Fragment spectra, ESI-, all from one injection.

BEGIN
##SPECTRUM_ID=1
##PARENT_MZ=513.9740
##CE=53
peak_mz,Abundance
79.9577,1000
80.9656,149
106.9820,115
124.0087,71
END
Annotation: Likely inorganic or metal-containing ion. The spectrum may be mixed. Elutes at 412 s.

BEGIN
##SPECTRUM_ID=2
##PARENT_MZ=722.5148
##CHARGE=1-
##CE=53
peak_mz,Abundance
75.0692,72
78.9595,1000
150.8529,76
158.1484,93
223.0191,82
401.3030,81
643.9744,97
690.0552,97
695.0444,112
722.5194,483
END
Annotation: Ranked ion formulas (unconfirmed): C41H73NO7P- 0.13. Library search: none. Elutes at 392 s.

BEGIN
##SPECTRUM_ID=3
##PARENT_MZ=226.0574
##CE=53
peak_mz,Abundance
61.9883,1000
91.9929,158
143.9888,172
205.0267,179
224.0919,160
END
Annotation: Ranked ion formulas (unconfirmed): C6H12NO8- 0.16. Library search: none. Elutes at 376 s.

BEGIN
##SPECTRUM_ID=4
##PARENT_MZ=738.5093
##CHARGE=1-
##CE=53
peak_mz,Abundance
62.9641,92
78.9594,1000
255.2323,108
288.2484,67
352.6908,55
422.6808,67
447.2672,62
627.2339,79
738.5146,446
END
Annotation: Tentative composition C41H73NO8P-. This scan alone may not settle the call. Elutes at 399 s.
Peak formulas, by exact mass: 78.9594 O3P-; 255.2323 C16H31O2-; 447.2672 C26H40O4P-; 738.5146 C41H73NO8P- precursor

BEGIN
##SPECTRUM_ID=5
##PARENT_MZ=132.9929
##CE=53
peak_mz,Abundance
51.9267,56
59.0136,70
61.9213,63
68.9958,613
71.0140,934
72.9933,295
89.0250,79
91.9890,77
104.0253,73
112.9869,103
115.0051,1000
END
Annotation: Low-mass fragments fit 71.0140 C3H3O2-, 59.0136 C2H3O2-. No confident formula. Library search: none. The spectrum may be mixed. Elutes at 382 s.

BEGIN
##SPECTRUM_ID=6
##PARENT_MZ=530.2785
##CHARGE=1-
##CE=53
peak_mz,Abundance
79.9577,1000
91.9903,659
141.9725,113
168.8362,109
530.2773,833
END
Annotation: C26H44NO8S-; most likely C26H45NO8S as [M-H]-. No structure assigned. Likely class: Steroids and steroid derivatives. This scan alone may not settle the call. Elutes at 406 s.

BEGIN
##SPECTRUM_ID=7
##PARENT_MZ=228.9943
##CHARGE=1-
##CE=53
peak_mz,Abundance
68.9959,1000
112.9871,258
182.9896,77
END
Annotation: Tentative composition C4H3F6O4-. Elutes at 375 s.
Peak formulas, by exact mass: 68.9959 CF3-; 182.9896 C3HF6O2-

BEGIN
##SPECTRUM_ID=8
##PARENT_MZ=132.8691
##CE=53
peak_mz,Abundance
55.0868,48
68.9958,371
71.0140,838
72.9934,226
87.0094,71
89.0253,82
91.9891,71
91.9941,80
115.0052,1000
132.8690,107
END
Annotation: No confident formula. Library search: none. The spectrum may be mixed. Elutes at 389 s.

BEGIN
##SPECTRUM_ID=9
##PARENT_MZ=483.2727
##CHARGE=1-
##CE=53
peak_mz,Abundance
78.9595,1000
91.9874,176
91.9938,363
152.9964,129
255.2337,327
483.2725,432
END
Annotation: A weak lead: LPG 16:0, C22H45O9P, [M-H]-. This scan alone may not settle the call. Elutes at 389 s.
Peak formulas, by exact mass: 78.9595 O3P-; 152.9964 C3H6O5P-; 255.2337 C16H31O2-; 483.2725 C22H44O9P- precursor

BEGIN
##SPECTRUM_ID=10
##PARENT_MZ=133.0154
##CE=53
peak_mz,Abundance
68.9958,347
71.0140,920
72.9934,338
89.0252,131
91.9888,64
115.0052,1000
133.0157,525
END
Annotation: Tentative composition C5HN4O-. This scan alone may not settle the call. Elutes at 388 s.

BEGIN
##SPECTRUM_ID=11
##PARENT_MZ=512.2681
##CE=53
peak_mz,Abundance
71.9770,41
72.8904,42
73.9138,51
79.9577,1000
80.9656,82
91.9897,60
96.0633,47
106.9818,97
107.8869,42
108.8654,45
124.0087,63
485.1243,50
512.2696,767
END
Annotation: Ranked ion formulas (unconfirmed): C26H42NO7S- 0.09. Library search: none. Elutes at 392 s.

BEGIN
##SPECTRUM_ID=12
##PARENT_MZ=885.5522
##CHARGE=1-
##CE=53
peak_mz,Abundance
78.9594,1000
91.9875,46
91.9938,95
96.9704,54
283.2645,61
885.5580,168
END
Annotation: Likely the lipid PI 38:4 (C47H83O13P, [M-H]-). Elutes at 393 s.
Peak formulas, by exact mass: 78.9594 O3P-; 96.9704 H2O4P-; 283.2645 C18H35O2-; 885.5580 C47H82O13P- precursor

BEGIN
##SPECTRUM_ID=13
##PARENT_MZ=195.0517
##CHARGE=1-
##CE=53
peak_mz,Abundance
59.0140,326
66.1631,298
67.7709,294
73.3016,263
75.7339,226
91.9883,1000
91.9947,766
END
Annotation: Tentative composition C6H11O7-. This scan alone may not settle the call. Some main peaks are unassigned, so the spectrum may be mixed. Elutes at 396 s.

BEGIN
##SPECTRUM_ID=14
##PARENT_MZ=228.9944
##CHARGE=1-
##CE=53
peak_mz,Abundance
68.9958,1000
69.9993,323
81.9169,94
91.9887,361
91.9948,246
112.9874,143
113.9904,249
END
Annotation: Composition C4H3F6O4-; not identified further. This scan alone may not settle the call. Some main peaks are unassigned, so the spectrum may be mixed. Elutes at 392 s.

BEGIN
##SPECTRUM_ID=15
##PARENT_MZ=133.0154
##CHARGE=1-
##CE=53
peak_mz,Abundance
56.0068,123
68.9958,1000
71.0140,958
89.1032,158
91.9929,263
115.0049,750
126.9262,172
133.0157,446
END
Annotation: Tentative composition C5HN4O-. This scan alone may not settle the call. Elutes at 412 s.

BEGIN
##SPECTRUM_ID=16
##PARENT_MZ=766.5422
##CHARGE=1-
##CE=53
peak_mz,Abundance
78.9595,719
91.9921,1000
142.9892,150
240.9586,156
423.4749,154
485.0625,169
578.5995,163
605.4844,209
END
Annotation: Tentative composition C43H77NO8P-. This scan alone may not settle the call. Elutes at 376 s.

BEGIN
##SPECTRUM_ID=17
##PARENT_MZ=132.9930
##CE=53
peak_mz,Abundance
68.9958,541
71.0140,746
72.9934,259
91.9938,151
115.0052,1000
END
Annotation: Low-mass fragments fit 71.0140 C3H3O2-. No confident formula. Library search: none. The spectrum may be mixed. Elutes at 406 s.

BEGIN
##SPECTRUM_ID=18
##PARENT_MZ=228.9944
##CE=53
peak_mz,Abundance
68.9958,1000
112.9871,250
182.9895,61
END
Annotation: Tentative composition C4H3F6O4-. Elutes at 398 s.
Peak formulas, by exact mass: 68.9958 CF3-; 182.9895 C3HF6O2-

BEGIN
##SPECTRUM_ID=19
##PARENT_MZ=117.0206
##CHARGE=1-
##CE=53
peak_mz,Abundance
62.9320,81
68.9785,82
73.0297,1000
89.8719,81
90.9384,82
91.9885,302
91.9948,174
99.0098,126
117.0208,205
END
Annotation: Neutral losses: H2O to 99.0098. Low-mass fragments fit 73.0297 C3H5O2-. No confident formula. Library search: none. Elutes at 408 s.

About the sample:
Acquired on: Thermo Q Exactive Orbitrap
Run type: pooled QC
This injection: treatment group: Quality Control; sample source: Quality Control; material: Duodenum; chromatography: HILIC; Merck SeQuant ZIC-HILIC (150 x 2.1 mm, 5 µm)
Project: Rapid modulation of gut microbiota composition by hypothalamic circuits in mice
